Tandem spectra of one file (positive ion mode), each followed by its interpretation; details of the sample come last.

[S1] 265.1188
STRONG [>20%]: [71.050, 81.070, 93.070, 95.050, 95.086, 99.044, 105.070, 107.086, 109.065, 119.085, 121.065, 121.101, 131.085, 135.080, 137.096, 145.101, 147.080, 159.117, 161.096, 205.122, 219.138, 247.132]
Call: Ion formula C13H17N2O4+; adduct and structure open. This scan alone may not settle the call. Confidence 0.91. RT 3.8 min.

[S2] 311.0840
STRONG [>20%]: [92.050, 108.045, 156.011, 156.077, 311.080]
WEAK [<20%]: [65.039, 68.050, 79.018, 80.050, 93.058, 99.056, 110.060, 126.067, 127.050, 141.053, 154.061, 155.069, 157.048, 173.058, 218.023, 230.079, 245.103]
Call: [M+H]+ of C12H14N4O4S; probably Sulfadimethoxine, COc1cc(NS(=O)(=O)c2ccc(N)cc2)nc(OC)n1 or a near isomer. Confidence 0.78. RT 3.8 min.
Candidates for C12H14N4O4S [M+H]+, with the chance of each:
- Sulfadimethoxine, COc1cc(NS(=O)(=O)c2ccc(N)cc2)nc(OC)n1 0.37
- Sulfadoxine, COc1ncnc(NS(=O)(=O)c2ccc(N)cc2)c1OC 0.11
- sulphamoprine, COc1cc(OC)nc(NS(=O)(=O)c2ccc(N)cc2)n1 0.04
- something else 0.48

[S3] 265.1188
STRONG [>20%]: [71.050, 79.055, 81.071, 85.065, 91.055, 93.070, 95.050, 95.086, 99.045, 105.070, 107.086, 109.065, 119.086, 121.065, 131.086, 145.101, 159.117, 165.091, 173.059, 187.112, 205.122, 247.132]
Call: Ion formula C13H17N2O4+; adduct and structure open. This scan alone may not settle the call. Confidence 0.91. RT 3.8 min.

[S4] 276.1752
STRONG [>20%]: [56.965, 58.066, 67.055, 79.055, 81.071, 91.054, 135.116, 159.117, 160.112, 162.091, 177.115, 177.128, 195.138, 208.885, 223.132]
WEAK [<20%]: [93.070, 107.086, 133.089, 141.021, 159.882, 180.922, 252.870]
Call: Best ion formula, uncertain: C20H22N+. Confidence 0.55. RT 3.8 min.

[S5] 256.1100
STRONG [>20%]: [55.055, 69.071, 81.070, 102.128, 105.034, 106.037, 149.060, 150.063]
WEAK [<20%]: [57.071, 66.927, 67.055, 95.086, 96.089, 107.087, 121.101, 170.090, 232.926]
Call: Small ions: 121.101 C9H13+, 102.128 C6H16N+, 67.055 C5H7+. Formula: undetermined. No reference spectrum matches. RT 3.8 min.

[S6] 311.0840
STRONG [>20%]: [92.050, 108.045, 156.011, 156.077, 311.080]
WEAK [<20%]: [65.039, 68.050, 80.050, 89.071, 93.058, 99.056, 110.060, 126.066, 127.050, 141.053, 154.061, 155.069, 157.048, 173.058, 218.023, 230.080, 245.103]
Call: [M+H]+ of C12H14N4O4S; probably Sulfadimethoxine, COc1cc(NS(=O)(=O)c2ccc(N)cc2)nc(OC)n1 or a near isomer. Confidence 0.78. RT 3.8 min.
Candidates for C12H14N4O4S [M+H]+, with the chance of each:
- Sulfadimethoxine, COc1cc(NS(=O)(=O)c2ccc(N)cc2)nc(OC)n1 0.37
- Sulfadoxine, COc1ncnc(NS(=O)(=O)c2ccc(N)cc2)c1OC 0.11
- sulphamoprine, COc1cc(OC)nc(NS(=O)(=O)c2ccc(N)cc2)n1 0.04
- something else 0.48

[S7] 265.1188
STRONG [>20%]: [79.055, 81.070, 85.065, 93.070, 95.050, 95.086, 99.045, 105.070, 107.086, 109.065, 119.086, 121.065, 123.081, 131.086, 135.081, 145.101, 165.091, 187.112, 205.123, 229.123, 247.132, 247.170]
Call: Ion formula C13H17N2O4+; adduct and structure open. This scan alone may not settle the call. Confidence 0.91. RT 3.8 min.

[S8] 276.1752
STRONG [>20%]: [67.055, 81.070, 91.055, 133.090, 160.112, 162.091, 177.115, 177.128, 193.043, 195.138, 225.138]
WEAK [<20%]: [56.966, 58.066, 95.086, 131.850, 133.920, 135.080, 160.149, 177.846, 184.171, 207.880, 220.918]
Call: Ion formula C20H22N+; adduct and structure open. RT 3.8 min.

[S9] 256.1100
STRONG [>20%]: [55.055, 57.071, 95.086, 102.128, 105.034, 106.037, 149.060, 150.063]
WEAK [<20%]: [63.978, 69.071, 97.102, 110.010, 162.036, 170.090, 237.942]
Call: Small ions: 102.128 C6H16N+, 97.102 C7H13+, 95.086 C7H11+. Formula: undetermined. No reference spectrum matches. RT 3.8 min.

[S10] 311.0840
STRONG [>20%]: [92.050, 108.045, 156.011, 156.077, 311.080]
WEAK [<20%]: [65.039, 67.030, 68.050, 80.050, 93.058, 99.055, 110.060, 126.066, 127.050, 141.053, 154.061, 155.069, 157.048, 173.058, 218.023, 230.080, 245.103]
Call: [M+H]+ of C12H14N4O4S; probably Sulfadimethoxine, COc1cc(NS(=O)(=O)c2ccc(N)cc2)nc(OC)n1 or a near isomer. Confidence 0.78. RT 3.8 min.
Candidates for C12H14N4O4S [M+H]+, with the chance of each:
- Sulfadimethoxine, COc1cc(NS(=O)(=O)c2ccc(N)cc2)nc(OC)n1 0.37
- Sulfadoxine, COc1ncnc(NS(=O)(=O)c2ccc(N)cc2)c1OC 0.11
- sulphamoprine, COc1cc(OC)nc(NS(=O)(=O)c2ccc(N)cc2)n1 0.04
- something else 0.48

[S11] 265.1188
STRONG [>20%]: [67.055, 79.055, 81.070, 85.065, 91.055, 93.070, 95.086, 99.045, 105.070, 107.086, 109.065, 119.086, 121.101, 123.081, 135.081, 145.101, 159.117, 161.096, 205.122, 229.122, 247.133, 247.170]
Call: Ion formula C13H17N2O4+; adduct and structure open. This scan alone may not settle the call. Confidence 0.91. RT 3.8 min.

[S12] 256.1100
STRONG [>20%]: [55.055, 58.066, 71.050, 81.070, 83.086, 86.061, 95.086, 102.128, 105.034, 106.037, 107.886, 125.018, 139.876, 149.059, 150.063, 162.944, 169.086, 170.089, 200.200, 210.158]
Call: Small ions: 102.128 C6H16N+, 95.086 C7H11+, 86.061 C4H8NO+. Formula: undetermined. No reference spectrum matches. RT 3.8 min.

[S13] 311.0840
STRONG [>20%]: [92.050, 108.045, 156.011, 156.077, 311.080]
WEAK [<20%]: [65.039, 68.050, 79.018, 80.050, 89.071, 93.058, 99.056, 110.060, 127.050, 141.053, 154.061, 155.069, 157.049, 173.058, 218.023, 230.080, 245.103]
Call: [M+H]+ of C12H14N4O4S; probably Sulfadimethoxine, COc1cc(NS(=O)(=O)c2ccc(N)cc2)nc(OC)n1 or a near isomer. Confidence 0.78. RT 3.8 min.
Candidates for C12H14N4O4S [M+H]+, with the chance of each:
- Sulfadimethoxine, COc1cc(NS(=O)(=O)c2ccc(N)cc2)nc(OC)n1 0.37
- Sulfadoxine, COc1ncnc(NS(=O)(=O)c2ccc(N)cc2)c1OC 0.11
- sulphamoprine, COc1cc(OC)nc(NS(=O)(=O)c2ccc(N)cc2)n1 0.04
- something else 0.48

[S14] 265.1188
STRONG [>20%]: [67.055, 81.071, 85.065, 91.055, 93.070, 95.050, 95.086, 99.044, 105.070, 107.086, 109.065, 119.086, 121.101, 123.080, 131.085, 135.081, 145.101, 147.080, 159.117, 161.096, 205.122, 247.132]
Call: Ion formula C13H17N2O4+; adduct and structure open. This scan alone may not settle the call. Confidence 0.91. RT 3.8 min.

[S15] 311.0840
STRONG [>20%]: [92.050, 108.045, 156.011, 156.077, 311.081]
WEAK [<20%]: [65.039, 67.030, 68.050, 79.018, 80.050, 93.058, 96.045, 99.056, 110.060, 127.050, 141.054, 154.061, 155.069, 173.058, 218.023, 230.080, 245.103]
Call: [M+H]+ of C12H14N4O4S; probably Sulfadimethoxine, COc1cc(NS(=O)(=O)c2ccc(N)cc2)nc(OC)n1 or a near isomer. Confidence 0.78. RT 3.8 min.
Candidates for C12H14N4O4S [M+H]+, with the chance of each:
- Sulfadimethoxine, COc1cc(NS(=O)(=O)c2ccc(N)cc2)nc(OC)n1 0.37
- Sulfadoxine, COc1ncnc(NS(=O)(=O)c2ccc(N)cc2)c1OC 0.11
- sulphamoprine, COc1cc(OC)nc(NS(=O)(=O)c2ccc(N)cc2)n1 0.04
- something else 0.48

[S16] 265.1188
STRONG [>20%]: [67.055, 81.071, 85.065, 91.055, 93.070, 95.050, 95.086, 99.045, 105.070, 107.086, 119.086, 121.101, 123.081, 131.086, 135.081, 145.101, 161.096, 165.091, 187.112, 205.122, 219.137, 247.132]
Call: Ion formula C13H17N2O4+; adduct and structure open. This scan alone may not settle the call. Confidence 0.91. RT 3.8 min.

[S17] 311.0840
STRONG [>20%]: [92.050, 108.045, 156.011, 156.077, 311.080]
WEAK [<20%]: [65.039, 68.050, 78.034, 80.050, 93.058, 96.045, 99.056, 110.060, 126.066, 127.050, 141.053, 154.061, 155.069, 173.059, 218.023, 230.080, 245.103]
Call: [M+H]+ of C12H14N4O4S; probably Sulfadimethoxine, COc1cc(NS(=O)(=O)c2ccc(N)cc2)nc(OC)n1 or a near isomer. Confidence 0.78. RT 3.8 min.
Candidates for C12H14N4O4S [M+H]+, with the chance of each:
- Sulfadimethoxine, COc1cc(NS(=O)(=O)c2ccc(N)cc2)nc(OC)n1 0.37
- Sulfadoxine, COc1ncnc(NS(=O)(=O)c2ccc(N)cc2)c1OC 0.11
- sulphamoprine, COc1cc(OC)nc(NS(=O)(=O)c2ccc(N)cc2)n1 0.04
- something else 0.48

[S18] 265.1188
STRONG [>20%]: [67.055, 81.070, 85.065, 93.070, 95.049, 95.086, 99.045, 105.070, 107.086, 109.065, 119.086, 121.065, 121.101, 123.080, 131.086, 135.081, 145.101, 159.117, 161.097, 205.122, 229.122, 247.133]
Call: Ion formula C13H17N2O4+; adduct and structure open. This scan alone may not settle the call. Confidence 0.91. RT 3.8 min.

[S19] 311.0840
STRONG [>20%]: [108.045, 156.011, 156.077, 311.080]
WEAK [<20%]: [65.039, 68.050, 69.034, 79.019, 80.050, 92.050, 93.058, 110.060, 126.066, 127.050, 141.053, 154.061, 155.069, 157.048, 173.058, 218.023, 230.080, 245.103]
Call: [M+H]+ of C12H14N4O4S; probably Sulfadimethoxine, COc1cc(NS(=O)(=O)c2ccc(N)cc2)nc(OC)n1 or a near isomer. Confidence 0.78. RT 3.8 min.
Candidates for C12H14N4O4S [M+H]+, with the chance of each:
- Sulfadimethoxine, COc1cc(NS(=O)(=O)c2ccc(N)cc2)nc(OC)n1 0.37
- Sulfadoxine, COc1ncnc(NS(=O)(=O)c2ccc(N)cc2)c1OC 0.11
- sulphamoprine, COc1cc(OC)nc(NS(=O)(=O)c2ccc(N)cc2)n1 0.04
- something else 0.48

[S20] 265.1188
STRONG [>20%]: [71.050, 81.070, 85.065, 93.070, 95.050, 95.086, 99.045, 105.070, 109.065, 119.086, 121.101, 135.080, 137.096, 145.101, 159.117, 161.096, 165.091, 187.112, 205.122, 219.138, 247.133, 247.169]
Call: Ion formula C13H17N2O4+; adduct and structure open. This scan alone may not settle the call. Confidence 0.91. RT 3.9 min.

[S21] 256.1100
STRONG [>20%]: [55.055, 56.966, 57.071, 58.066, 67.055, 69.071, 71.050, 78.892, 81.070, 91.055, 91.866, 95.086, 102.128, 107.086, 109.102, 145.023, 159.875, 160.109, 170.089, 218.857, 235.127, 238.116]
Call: Small ions: 109.102 C8H13+, 107.086 C8H11+, 95.086 C7H11+, 91.055 C7H7+, 71.050 C4H7O+. Commonly read as 91.055 (benzyl or tropylium), though other structures fit. Formula: undetermined. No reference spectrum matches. RT 3.9 min.

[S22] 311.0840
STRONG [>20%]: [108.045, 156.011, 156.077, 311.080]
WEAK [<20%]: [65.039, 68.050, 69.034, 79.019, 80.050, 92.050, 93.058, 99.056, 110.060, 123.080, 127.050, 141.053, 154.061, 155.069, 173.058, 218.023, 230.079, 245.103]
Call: [M+H]+ of C12H14N4O4S; probably Sulfadimethoxine, COc1cc(NS(=O)(=O)c2ccc(N)cc2)nc(OC)n1 or a near isomer. Confidence 0.78. RT 3.9 min.
Candidates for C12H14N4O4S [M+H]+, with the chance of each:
- Sulfadimethoxine, COc1cc(NS(=O)(=O)c2ccc(N)cc2)nc(OC)n1 0.37
- Sulfadoxine, COc1ncnc(NS(=O)(=O)c2ccc(N)cc2)c1OC 0.11
- sulphamoprine, COc1cc(OC)nc(NS(=O)(=O)c2ccc(N)cc2)n1 0.04
- something else 0.48

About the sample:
Source given for the study: chemicals
Instrument: Q Exactive Plus
Preparation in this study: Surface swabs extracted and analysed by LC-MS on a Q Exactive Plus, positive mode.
Study design: Swabs were taken from surfaces such as door handles, a microwave door, a stair handrail, taps and a water fountain, and analysed by LC-MS. The design compares surface types, with blanks, pooled QC and a standard mix as controls.
Method: positive mode, Q Exactive Plus
Material: surface swab
Setting: stair handrail
Title: 06242021-swab-project- -run-by
Accession: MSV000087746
